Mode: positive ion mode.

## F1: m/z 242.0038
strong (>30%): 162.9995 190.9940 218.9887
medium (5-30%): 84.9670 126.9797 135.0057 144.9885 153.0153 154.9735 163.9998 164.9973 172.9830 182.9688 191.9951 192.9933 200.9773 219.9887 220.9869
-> Likely inorganic or metal-containing ion. It comes off at 21 s.

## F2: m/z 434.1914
strong (>30%): 169.1017 [C13H13+] 201.0745 [C13H13S+] 434.1916 [precursor]
medium (5-30%): 127.0928 159.0642 170.1069 183.1170 [C14H15+] 215.0902 [C14H15S+] 240.1755 257.2021 272.1454 [C12H22N3O2S+] 289.1743 306.1349 [C12H24N3O2S2+] 323.1609 [C12H27N4O2S2+] 374.1741 392.1815 [C15H30N5O3S2+] 416.1840 [C17H30N5O3S2+]
weak (<5%): 235.0588
-> Likely formula C17H31N5O4S2 ([M+H]+, ion C17H32N5O4S2+). It comes off at 45 s.

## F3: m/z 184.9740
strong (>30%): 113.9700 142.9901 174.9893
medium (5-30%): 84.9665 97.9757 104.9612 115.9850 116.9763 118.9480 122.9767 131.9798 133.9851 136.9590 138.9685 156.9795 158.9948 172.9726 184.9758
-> Likely inorganic or metal-containing ion. It comes off at 13 s.

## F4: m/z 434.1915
strong (>30%): 169.1025 [C13H13+] 201.0745 [C13H13S+] 434.1914 [precursor]
medium (5-30%): 127.0928 159.0645 170.1080 235.0609 240.1743 257.2016 272.1471 289.1748 306.1313 323.1610 [C12H27N4O2S2+] 374.1710 [C15H28N5O2S2+] 392.1832 [C15H30N5O3S2+] 416.1812 [C17H30N5O3S2+] 417.1783
weak (<5%): 72.0881
-> Likely formula C17H31N5O4S2 ([M+H]+, ion C17H32N5O4S2+). A better scan would help confirm this. It comes off at 43 s.

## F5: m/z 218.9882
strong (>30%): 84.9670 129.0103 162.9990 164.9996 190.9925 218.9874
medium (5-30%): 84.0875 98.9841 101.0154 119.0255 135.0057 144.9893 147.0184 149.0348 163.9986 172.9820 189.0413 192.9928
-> Neutral losses: CO to 190.9925, CH2O2 to 172.9820. No formula scored well. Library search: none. It comes off at 23 s.

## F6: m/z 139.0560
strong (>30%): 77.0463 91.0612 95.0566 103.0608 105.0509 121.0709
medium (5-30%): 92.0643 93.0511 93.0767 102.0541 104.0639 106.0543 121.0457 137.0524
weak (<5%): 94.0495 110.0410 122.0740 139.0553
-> Neutral losses: H2O to 121.0457, CH2O2 to 93.0511. No formula scored well. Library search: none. It comes off at 28 s.

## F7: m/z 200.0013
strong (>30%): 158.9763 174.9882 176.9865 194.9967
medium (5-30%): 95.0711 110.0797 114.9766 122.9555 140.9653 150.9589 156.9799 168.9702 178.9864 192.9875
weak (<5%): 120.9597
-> Likely inorganic or metal-containing ion. It comes off at 50 s.

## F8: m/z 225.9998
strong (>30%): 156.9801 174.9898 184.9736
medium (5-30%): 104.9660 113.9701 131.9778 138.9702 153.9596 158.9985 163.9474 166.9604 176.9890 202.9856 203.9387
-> Likely inorganic or metal-containing ion. It comes off at 9 s.

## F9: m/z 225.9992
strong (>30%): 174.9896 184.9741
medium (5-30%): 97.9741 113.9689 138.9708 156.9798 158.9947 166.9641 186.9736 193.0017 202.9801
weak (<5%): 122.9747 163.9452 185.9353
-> Likely inorganic or metal-containing ion. It comes off at 8 s.

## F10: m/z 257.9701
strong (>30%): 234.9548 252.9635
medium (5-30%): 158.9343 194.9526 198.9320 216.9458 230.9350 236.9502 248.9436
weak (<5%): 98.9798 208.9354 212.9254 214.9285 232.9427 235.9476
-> Likely inorganic or metal-containing ion. It comes off at 4 s.

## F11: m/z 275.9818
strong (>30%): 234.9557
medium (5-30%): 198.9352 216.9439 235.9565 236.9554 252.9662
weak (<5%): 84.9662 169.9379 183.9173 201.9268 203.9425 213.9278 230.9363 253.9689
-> Likely inorganic or metal-containing ion. It comes off at 11 s.

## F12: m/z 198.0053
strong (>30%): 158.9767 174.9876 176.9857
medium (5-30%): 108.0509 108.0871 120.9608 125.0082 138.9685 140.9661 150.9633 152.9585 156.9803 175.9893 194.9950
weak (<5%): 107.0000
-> Likely inorganic or metal-containing ion. It comes off at 64 s.

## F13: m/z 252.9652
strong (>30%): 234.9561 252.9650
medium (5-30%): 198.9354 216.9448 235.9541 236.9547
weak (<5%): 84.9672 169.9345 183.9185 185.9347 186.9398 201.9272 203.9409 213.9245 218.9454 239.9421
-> Likely inorganic or metal-containing ion. It comes off at 2 s.

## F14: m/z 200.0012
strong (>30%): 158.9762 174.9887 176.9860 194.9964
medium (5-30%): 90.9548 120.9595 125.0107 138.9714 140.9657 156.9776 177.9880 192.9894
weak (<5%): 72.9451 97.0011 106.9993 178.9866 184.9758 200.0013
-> Likely inorganic or metal-containing ion. It comes off at 6 s.

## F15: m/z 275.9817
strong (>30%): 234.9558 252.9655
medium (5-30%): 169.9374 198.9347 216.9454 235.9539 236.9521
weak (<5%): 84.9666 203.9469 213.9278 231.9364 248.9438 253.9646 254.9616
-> Likely inorganic or metal-containing ion. It comes off at 7 s.

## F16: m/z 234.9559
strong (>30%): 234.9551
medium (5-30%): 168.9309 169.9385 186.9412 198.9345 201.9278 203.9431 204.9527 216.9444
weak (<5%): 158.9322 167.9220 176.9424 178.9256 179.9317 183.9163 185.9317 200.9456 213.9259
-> Likely inorganic or metal-containing ion. It comes off at 1 s.

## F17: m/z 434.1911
strong (>30%): 169.1026 [C13H13+] 434.1920 [precursor]
medium (5-30%): 84.0886 127.0914 130.0917 183.1160 201.0740 [C13H13S+] 235.0627 240.1769 257.2032 266.0997 272.1428 286.0678 306.1366 323.1621 392.1814 [C15H30N5O3S2+] 416.1801 [C17H30N5O3S2+] 417.1673 [C17H29N4O4S2+]
-> Likely formula C17H31N5O4S2 ([M+H]+, ion C17H32N5O4S2+). A better scan would help confirm this. It comes off at 36 s.

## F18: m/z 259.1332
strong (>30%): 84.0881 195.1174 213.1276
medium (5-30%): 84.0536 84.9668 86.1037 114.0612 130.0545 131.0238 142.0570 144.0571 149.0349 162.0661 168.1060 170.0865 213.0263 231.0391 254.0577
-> Neutral losses: CH2O2 to 213.1276, CH2O2 + H2O to 195.1174. No formula scored well. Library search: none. It comes off at 27 s.

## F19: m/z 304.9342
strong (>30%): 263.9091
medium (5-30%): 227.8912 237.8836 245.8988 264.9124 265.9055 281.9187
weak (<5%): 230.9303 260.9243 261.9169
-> Likely inorganic or metal-containing ion. It comes off at 6 s.

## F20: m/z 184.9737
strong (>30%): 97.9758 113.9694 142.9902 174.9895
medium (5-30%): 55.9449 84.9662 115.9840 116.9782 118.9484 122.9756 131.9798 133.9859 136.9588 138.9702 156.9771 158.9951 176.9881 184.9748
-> Likely inorganic or metal-containing ion. It comes off at 7 s.

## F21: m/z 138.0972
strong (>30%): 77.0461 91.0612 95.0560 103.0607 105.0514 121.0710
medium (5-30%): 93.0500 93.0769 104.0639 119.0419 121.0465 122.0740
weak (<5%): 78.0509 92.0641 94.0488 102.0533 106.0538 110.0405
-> Neutral losses: NH3 to 121.0710, H2O + NH3 to 103.0607. No formula scored well. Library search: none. It comes off at 30 s.

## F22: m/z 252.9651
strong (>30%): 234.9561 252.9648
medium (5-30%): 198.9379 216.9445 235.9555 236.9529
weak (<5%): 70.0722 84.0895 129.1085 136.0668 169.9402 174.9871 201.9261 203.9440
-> Likely inorganic or metal-containing ion. It comes off at 60 s.

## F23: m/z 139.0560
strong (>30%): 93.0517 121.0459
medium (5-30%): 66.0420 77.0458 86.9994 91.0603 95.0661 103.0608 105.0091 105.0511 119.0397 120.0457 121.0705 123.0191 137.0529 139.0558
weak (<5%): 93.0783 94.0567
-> Neutral losses: H2O to 121.0459, CO2 to 95.0661. No formula scored well. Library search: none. It comes off at 21 s.

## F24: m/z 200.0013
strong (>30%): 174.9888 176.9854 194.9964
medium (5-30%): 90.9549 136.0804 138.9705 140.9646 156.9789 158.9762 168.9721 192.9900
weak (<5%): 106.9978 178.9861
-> Likely inorganic or metal-containing ion. It comes off at 54 s.

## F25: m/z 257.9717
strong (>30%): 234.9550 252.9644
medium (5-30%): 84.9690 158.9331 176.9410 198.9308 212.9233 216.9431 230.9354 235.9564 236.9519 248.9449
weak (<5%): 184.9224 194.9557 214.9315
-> Likely inorganic or metal-containing ion. It comes off at 2 s.

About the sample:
Species: Mus musculus
Mass spectrometer: impact
Study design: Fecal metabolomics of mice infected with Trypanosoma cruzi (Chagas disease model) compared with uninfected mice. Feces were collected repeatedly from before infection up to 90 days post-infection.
Latitude and longitude as deposited: 32.84 N, 117.26 W
Health: Chagas disease (infected)
Material: feces
Infection phase: post
Time: day 90 post-infection
Method: LC-MS C18 positive ESI, maXis Impact
Treatment: Trypanosoma cruzi infection (CL+Luc)
Extract: 50% methanol
Tags: Chagas, fecal, Trypanosoma cruzi
Repository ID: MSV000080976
